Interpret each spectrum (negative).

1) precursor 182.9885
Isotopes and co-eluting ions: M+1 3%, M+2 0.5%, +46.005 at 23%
(68.9955, 0.59) CF3- loss of C2HF3O2
(112.9852, 1.00) C2F3O2- loss of CHF3
Composition C3HF6O2-; not identified further. (p = 0.92). Retention time: 786 s. Energy setting: 20.

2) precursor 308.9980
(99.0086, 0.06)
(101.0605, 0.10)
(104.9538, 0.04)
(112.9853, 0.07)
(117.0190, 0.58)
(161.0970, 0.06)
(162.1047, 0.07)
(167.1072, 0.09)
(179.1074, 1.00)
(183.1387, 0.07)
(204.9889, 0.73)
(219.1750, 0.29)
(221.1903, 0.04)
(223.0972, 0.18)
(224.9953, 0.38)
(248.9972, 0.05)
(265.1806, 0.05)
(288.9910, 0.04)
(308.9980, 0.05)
Not annotated. The spectrum may be mixed. Retention time: 786 s. Energy setting: 20.

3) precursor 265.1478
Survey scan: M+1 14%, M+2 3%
(96.9597, 1.00) HO4S- loss of C12H24
(265.1471, 0.07) precursor
Likely Dodecyl sulfate, CCCCCCCCCCCCOS(=O)(=O)O or a close isomer (C12H26O4S, [M-H]-). Likely class: Organic sulfuric acids and derivatives. (p = 0.79). Retention time: 787 s. Energy setting: 35.
Ranked candidates for C12H26O4S [M-H]-: 79% Dodecyl sulfate, CCCCCCCCCCCCOS(=O)(=O)O; 21% something else

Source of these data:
Organism or sample type: Homo sapiens
Instrument: Thermo Orbitrap Fusion Lumos Tribrid
Preparation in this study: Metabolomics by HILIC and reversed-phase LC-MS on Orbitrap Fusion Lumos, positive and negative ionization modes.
Run details: treatment: rapamycin (mTOR inhibitor); health: leukemia, short-term responder to CD19 CAR T therapy; method: reversed-phase negative mode; material: CAR-T cells
Project: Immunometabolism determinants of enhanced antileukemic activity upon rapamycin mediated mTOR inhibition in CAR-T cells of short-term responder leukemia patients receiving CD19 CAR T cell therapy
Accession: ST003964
